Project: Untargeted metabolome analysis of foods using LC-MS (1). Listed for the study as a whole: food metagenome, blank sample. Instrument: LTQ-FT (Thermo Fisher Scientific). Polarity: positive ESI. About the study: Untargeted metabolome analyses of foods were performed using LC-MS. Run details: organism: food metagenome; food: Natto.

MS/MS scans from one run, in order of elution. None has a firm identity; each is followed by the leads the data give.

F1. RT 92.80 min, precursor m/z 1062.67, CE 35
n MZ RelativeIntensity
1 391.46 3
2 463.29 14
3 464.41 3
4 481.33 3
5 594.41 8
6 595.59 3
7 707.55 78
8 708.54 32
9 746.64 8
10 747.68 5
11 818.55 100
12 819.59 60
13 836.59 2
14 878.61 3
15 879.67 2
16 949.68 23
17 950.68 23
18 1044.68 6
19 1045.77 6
Tentative composition C48H89N13NaO12+. Another ion of the same compound would help confirm this. Confidence 0.64.

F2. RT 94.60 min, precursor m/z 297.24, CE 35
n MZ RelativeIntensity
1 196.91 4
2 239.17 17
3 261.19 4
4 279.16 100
Ion formula C18H33O3+; adduct and structure open. This scan alone may not settle the call.

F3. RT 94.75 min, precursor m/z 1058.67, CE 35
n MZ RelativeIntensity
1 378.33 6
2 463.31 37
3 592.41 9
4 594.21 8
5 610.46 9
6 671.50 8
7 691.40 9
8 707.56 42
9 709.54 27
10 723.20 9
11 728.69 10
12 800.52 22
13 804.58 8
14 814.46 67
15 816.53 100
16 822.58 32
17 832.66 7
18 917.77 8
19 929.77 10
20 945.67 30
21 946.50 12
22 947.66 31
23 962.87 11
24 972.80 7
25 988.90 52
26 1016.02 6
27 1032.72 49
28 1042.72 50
Tentative composition C53H93N7NaO13+. Confidence 0.65.
Candidates for C53H93N7O13 [M+Na]+, with the chance of each: Surfactin C, CC(C)CCCCCCCCCC1CC(O)=NC(CCC(=O)O)C(O)=NC(CC(C)C)C(O)=NC(CC(C)C)C(O)=NC(C(C)C)C(O)=NC(CC(=O)O)C(O)=NC(CC(C)C)C(O)=NC(CC(C)C)C(=O)O1: 0.24; other: 0.76

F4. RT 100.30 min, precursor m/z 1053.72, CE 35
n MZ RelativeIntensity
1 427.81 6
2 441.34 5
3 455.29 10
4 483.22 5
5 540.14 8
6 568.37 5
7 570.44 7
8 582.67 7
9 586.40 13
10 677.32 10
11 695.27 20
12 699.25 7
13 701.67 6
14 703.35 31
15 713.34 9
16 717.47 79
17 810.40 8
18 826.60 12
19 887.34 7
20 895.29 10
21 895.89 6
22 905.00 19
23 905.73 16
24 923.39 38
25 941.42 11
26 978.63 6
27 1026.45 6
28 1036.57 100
Tentative composition C53H97N8O13+.

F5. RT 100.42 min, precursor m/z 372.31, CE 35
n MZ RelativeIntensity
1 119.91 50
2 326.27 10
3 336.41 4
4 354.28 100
Tentative composition C21H42NO4+. This scan alone may not settle the call.

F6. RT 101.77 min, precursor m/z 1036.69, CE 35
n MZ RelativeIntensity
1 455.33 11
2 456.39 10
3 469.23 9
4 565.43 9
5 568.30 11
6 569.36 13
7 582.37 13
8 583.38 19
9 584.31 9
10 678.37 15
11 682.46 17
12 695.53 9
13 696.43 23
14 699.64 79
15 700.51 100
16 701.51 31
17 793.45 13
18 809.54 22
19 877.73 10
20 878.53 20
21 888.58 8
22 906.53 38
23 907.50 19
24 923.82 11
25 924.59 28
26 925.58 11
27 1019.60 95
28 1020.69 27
Tentative composition C53H94N7O13+. Confidence 0.52.

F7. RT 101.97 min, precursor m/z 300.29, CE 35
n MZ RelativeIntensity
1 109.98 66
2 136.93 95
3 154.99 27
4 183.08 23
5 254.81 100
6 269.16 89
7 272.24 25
Tentative composition C18H38NO2+.

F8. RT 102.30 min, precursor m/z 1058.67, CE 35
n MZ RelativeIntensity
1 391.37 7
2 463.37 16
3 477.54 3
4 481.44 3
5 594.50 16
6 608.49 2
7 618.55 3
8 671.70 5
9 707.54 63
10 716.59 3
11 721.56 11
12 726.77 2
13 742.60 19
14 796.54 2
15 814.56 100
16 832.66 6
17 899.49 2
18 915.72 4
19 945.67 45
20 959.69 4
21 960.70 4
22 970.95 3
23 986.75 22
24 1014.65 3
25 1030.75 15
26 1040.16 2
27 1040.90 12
Tentative composition C53H93N7NaO13+. Another ion of the same compound would help confirm this. Confidence 0.64.

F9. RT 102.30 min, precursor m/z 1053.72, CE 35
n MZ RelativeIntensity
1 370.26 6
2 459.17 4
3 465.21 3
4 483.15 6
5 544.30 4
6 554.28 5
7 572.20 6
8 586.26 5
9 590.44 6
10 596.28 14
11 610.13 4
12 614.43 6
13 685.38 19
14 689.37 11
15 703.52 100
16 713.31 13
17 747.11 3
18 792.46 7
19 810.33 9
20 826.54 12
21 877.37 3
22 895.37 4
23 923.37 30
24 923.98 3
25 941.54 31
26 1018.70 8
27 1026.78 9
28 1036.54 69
Tentative composition C53H97N8O13+. Another ion of the same compound would help confirm this. Confidence 0.72.

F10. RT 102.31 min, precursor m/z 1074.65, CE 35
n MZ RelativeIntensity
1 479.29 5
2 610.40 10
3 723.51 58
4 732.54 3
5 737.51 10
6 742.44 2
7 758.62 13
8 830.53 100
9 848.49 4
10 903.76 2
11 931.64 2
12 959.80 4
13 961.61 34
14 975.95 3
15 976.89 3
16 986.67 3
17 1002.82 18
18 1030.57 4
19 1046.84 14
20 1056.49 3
Tentative composition C53H93KN7O13+. Another ion of the same compound would help confirm this. Confidence 0.70.

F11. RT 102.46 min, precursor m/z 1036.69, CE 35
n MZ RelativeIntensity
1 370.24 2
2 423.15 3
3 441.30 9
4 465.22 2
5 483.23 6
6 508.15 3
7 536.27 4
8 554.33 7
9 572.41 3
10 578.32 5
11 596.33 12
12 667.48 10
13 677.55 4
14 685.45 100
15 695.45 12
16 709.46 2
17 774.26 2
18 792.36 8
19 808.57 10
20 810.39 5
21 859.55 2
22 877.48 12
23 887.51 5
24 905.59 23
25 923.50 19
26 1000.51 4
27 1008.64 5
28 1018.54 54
Tentative composition C53H94N7O13+. Confidence 0.66.

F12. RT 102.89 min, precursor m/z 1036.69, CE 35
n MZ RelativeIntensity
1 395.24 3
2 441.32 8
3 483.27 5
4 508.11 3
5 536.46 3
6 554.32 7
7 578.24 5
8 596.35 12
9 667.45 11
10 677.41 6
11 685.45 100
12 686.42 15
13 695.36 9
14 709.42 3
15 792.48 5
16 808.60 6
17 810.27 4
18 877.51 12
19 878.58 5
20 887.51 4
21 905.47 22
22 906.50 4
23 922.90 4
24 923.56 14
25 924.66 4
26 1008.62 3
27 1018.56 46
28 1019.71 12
Tentative composition C53H94N7O13+. Confidence 0.65.

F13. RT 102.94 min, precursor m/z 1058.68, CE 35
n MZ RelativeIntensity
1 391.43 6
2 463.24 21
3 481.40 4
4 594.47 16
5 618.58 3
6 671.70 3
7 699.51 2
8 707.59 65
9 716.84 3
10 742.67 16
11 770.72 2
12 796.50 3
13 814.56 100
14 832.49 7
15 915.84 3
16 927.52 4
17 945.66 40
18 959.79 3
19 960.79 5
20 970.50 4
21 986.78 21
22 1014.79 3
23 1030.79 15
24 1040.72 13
Tentative composition C53H93N7NaO13+. Another ion of the same compound would help confirm this. Confidence 0.67.

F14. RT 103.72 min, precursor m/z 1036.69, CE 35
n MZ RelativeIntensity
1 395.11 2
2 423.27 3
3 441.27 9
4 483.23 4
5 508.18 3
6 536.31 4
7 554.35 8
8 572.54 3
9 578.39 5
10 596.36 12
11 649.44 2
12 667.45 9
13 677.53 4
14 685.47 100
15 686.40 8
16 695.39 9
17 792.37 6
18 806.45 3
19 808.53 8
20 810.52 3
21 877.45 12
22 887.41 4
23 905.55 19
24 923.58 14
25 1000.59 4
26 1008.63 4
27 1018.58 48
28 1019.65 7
[M+H]+ of C53H93N7O13; a weak lead is [Ile7]-surfactin, CCC(C)C1NC(=O)C(CC(C)C)NC(=O)C(CC(=O)O)NC(=O)C(C(C)C)NC(=O)C(CC(C)C)NC(=O)C(CC(C)C)NC(=O)C(CCC(=O)O)NC(=O)CC(CCCCCCCCCC(C)C)OC1=O or something close to it. This scan alone may not settle the call. Confidence 0.51.

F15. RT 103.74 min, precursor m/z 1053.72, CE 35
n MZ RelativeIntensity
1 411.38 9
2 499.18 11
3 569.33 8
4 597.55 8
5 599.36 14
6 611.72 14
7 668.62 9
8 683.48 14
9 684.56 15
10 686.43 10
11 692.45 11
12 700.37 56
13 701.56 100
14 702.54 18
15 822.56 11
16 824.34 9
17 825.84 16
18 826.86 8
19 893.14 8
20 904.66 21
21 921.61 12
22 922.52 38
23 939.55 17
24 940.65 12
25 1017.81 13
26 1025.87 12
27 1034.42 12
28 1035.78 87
Tentative composition C53H97N8O13+. Another ion of the same compound would help confirm this. Confidence 0.85.

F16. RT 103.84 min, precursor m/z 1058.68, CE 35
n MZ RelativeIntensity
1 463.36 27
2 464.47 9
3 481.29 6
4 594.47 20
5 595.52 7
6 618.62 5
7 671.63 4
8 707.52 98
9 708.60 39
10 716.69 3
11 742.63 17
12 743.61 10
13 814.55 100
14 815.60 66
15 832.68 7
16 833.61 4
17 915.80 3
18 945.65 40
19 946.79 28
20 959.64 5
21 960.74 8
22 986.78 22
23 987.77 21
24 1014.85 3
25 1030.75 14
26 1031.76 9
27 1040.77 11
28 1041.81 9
Tentative composition C53H93N7NaO13+. Confidence 0.52.
Candidates for C53H93N7O13 [M+Na]+, with the chance of each: Surfactin C, CC(C)CCCCCCCCCC1CC(O)=NC(CCC(=O)O)C(O)=NC(CC(C)C)C(O)=NC(CC(C)C)C(O)=NC(C(C)C)C(O)=NC(CC(=O)O)C(O)=NC(CC(C)C)C(O)=NC(CC(C)C)C(=O)O1: 0.30; other: 0.70

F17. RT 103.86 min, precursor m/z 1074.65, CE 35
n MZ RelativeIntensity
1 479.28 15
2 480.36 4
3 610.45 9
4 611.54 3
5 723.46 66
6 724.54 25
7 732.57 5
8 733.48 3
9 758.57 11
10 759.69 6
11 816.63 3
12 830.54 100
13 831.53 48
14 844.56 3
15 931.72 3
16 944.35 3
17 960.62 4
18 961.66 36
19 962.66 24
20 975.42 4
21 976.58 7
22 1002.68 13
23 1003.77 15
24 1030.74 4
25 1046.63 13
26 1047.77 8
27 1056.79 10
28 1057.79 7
[M+K]+ of C53H93N7O13; a weak lead is [Ile7]-surfactin, CCC(C)C1NC(=O)C(CC(C)C)NC(=O)C(CC(=O)O)NC(=O)C(C(C)C)NC(=O)C(CC(C)C)NC(=O)C(CC(C)C)NC(=O)C(CCC(=O)O)NC(=O)CC(CCCCCCCCCC(C)C)OC1=O or something close to it. Another ion of the same compound would help confirm this. Confidence 0.50.

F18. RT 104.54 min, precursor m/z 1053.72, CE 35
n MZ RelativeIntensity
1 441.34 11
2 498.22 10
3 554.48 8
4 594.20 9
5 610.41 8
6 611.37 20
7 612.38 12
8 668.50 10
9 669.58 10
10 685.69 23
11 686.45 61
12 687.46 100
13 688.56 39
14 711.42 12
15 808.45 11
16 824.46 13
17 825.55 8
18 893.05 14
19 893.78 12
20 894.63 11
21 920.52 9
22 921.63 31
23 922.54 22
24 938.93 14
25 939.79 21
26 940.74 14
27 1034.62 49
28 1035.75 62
[M+NH4]+ of C53H93N7O13; a weak lead is Surfactin C, CC(C)CCCCCCCCCC1CC(O)=NC(CCC(=O)O)C(O)=NC(CC(C)C)C(O)=NC(CC(C)C)C(O)=NC(C(C)C)C(O)=NC(CC(=O)O)C(O)=NC(CC(C)C)C(O)=NC(CC(C)C)C(=O)O1 or something close to it. Another ion of the same compound would help confirm this. Confidence 0.52.

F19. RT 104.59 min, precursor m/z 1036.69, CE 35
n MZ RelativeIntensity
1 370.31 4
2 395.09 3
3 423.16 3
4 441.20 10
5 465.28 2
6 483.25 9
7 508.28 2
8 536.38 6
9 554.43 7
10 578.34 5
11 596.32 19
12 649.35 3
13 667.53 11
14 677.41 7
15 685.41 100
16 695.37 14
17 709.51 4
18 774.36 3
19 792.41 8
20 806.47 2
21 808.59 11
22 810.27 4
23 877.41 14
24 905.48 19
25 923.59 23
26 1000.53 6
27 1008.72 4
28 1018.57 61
Likely Surfactin C, CC(C)CCCCCCCCCC1CC(O)=NC(CCC(=O)O)C(O)=NC(CC(C)C)C(O)=NC(CC(C)C)C(O)=NC(C(C)C)C(O)=NC(CC(=O)O)C(O)=NC(CC(C)C)C(O)=NC(CC(C)C)C(=O)O1 or a close isomer (C53H93N7O13, [M+H]+). This scan alone may not settle the call. Confidence 0.84.
Candidates for C53H93N7O13 [M+H]+, with the chance of each: Surfactin C, CC(C)CCCCCCCCCC1CC(O)=NC(CCC(=O)O)C(O)=NC(CC(C)C)C(O)=NC(CC(C)C)C(O)=NC(C(C)C)C(O)=NC(CC(=O)O)C(O)=NC(CC(C)C)C(O)=NC(CC(C)C)C(=O)O1: 0.26; CCCCCCCCCCCCCCC1CC(O)=NC(CCC(=O)O)C(O)=NC(CC(C)C)C(O)=NC(CC(C)C)C(O)=NC(C)C(O)=NC(CC(=O)O)C(O)=NC(CC(C)C)C(O)=NC(CC(C)C)C(=O)O1: 0.03; CCC(C)CCCCCCCCC1CC(O)=NC(CCC(=O)O)C(O)=NC(CC(C)C)C(O)=NC(CC(C)C)C(O)=NC(C(C)C)C(O)=NC(CC(=O)O)C(O)=NC(CC(C)C)C(O)=NC(CC(C)C)C(=O)O1: 0.03; other: 0.68
